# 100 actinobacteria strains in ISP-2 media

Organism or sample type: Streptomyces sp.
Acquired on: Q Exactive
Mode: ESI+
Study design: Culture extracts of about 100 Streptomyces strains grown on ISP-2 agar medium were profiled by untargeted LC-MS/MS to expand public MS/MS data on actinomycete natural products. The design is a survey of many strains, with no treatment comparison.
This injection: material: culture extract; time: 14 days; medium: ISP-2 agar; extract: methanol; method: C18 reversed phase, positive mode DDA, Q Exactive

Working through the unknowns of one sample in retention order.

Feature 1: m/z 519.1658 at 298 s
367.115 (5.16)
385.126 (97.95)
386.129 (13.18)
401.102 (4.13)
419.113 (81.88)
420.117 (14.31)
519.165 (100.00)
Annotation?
Formula candidates: C24H32NaO9S+ (94% of fragment height).

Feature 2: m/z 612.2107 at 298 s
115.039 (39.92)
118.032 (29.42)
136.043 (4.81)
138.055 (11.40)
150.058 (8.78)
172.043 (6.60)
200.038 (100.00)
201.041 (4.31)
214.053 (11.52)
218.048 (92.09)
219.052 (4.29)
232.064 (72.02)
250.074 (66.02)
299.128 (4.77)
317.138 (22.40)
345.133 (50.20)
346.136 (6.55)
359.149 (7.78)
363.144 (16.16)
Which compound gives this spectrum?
By mass alone: 138.055 C7H8NO2+, 115.039 C5H7O3+.

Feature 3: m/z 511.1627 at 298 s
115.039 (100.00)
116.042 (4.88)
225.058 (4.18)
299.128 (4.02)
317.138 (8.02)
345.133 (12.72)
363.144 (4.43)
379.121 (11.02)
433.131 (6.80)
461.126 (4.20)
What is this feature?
Precursor loses C5H8O4 to 379.121. By mass alone: 115.039 C5H7O3+. Formula candidates: C24H31O10S+ (95% of fragment height).

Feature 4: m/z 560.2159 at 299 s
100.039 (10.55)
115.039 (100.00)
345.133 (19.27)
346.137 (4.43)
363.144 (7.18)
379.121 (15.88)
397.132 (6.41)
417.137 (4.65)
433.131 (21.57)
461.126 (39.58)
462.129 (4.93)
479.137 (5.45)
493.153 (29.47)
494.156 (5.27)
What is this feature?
By mass alone: 115.039 C5H7O3+, 100.039 C4H6NO2+.

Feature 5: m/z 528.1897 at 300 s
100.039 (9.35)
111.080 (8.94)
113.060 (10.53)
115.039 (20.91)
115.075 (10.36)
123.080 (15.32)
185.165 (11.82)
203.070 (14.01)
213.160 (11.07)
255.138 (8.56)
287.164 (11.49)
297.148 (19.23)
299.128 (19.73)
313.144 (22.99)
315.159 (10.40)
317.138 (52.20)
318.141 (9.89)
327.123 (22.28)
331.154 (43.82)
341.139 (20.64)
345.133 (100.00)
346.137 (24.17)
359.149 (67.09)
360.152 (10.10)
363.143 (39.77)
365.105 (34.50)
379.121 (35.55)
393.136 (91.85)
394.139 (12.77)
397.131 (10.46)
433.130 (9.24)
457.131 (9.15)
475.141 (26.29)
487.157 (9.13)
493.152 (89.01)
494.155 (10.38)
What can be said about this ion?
Precursor loses H2O + NH3 to 493.152. Formula candidates: C24H34NO10S+ (100% of fragment height). If C24H34NO10S+: fragment formulas: 493.152 C24H29O9S+, 475.141 C24H27O8S+, 457.131 C24H25O7S+, 433.130 C22H25O7S+, 397.131 C19H25O7S+, 393.136 C20H25O6S+, 379.121 C19H23O6S+, 365.105 C18H21O6S+, 359.149 C20H23O6+, 341.139 C20H21O5+, 331.154 C19H23O5+, 327.123 C19H19O5+, 315.159 C19H23O4+, 313.144 C19H21O4+, 299.128 C18H19O4+, 297.148 C19H21O3+, 287.164 C18H23O3+, 255.138 C17H19O2+, 203.070 C12H11O3+, 123.080 C8H11O+, 115.075 C6H11O2+, 115.039 C5H7O3+, 113.060 C6H9O2+, 111.080 C7H11O+.

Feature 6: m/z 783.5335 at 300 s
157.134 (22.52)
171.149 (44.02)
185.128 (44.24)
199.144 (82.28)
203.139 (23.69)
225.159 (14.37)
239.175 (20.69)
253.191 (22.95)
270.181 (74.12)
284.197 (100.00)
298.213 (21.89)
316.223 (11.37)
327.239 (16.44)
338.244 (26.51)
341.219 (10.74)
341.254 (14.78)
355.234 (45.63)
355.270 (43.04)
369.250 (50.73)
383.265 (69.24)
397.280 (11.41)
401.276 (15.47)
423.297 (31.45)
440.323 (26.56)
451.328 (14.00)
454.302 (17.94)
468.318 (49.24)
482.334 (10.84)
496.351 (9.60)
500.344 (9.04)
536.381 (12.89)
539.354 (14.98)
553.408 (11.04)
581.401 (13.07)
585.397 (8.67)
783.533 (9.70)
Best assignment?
Tentative composition C38H71N8O9+.
Annotated peaks: 783.533: C38H71N8O9+ (precursor) | 500.344: C24H46N5O6+ | 496.351: C25H46N5O5+ | 355.270: C18H35N4O3+ | 341.254: C17H33N4O3+ | 338.244: C18H32N3O3+ | 327.239: C16H31N4O3+ | 298.213: C15H28N3O3+ | 284.197: C14H26N3O3+ | 270.181: C13H24N3O3+ | 253.191: C14H25N2O2+ | 239.175: C13H23N2O2+ | 225.159: C12H21N2O2+ | 203.139: C9H19N2O3+ | 199.144: C10H19N2O2+ | 185.128: C9H17N2O2+ | 171.149: C9H19N2O+ | 157.134: C8H17N2O+
Ranked candidates for C38H70N8O9 [M+H]+: CCC(C)C(N)C(=O)NC(C(=O)NCC(=O)NC(CC(C)C)C(=O)NC(C(=O)NC(C(=O)NC(C)C(=O)NC(C(=O)O)C(C)C)C(C)C)C(C)CC)C(C)C, p=0.18 | none of these, p=0.82

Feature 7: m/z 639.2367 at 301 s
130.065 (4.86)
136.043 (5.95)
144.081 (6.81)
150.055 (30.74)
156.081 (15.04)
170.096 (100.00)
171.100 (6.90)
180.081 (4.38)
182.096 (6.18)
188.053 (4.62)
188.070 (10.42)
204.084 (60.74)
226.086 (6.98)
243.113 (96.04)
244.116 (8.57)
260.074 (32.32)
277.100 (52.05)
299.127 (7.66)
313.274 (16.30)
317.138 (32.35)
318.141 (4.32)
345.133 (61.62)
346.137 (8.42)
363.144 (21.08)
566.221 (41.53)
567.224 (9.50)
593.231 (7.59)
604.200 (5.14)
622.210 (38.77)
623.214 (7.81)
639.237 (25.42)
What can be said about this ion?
Precursor loses NH3 to 622.210. By mass alone: 170.096 C12H12N+, 156.081 C11H10N+, 144.081 C10H10N+. Formula candidates: C33H39N2O9S+ (94% of fragment height).

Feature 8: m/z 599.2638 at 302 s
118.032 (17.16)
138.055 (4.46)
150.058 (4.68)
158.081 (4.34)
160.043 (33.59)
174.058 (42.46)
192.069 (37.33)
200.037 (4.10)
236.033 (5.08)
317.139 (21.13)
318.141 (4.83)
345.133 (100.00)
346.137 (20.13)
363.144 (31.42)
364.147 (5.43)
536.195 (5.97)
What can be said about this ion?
Formula candidates: C28H43N2O10S+ (100% of fragment height).

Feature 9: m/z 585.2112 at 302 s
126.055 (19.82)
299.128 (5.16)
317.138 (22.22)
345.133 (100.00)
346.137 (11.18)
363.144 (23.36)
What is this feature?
Formula candidates: C22H37N2O16+ (100% of fragment height).

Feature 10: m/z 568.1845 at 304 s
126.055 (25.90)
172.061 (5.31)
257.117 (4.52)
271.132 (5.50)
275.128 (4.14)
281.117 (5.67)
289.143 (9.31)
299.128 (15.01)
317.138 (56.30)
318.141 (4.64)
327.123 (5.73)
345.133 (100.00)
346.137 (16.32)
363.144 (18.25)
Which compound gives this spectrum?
Formula candidates: C26H34NO11S+ (100% of fragment height). If C26H34NO11S+: main product ions: 327.123 C19H19O5+, 299.128 C18H19O4+, 289.143 C17H21O4+, 281.117 C18H17O3+, 275.128 C16H19O4+, 271.132 C17H19O3+, 257.117 C16H17O3+, 172.061 C7H10NO4+.

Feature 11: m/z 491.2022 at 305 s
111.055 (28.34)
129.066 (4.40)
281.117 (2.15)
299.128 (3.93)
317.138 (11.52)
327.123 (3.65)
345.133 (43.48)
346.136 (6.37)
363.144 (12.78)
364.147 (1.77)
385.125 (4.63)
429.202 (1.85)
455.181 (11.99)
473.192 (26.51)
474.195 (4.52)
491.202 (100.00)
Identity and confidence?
Likely formula C24H30N2O9 ([M+H]+, ion C24H31N2O9+).
Annotated peaks: 491.202: C24H31N2O9+ (precursor) | 473.192: C24H29N2O8+ | 455.181: C24H27N2O7+ | 429.202: C23H29N2O6+ | 385.125: C16H21N2O9+ | 327.123: C19H19O5+ | 299.128: C18H19O4+ | 281.117: C18H17O3+ | 129.066: C5H9N2O2+ | 111.055: C5H7N2O+

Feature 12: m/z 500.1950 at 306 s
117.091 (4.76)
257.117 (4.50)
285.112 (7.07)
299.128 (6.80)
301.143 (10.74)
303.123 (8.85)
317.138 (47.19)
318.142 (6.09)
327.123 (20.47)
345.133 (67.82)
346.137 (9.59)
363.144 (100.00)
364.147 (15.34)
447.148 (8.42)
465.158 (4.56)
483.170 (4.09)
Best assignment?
Formula candidates: C25H31N3O6P+ (100% of fragment height).

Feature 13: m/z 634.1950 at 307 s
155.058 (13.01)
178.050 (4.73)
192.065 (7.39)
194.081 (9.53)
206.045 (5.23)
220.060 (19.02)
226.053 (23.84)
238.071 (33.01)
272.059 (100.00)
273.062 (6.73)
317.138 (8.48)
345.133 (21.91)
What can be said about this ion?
Formula candidates: C30H36NO12S+ (100% of fragment height).

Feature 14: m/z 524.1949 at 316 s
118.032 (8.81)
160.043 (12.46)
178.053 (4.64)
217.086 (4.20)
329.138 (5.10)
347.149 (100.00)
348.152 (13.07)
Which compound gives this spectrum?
Formula candidates: C25H34NO9S+ (92% of fragment height).

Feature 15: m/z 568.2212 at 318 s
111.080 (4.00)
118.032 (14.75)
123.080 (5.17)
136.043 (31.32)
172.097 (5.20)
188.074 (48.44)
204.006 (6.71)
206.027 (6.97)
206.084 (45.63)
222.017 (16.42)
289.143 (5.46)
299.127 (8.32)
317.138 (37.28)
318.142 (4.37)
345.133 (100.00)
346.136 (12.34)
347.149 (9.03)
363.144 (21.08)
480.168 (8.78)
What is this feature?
Formula candidates: C27H38NO10S+ (93% of fragment height).

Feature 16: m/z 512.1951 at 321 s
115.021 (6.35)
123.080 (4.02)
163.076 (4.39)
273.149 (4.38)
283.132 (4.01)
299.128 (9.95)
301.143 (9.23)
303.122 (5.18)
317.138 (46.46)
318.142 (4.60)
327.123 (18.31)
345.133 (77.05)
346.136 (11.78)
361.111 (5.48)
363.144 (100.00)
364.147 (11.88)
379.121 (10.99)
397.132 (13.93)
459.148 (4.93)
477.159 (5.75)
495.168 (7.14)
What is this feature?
Likely metal adduct ion.
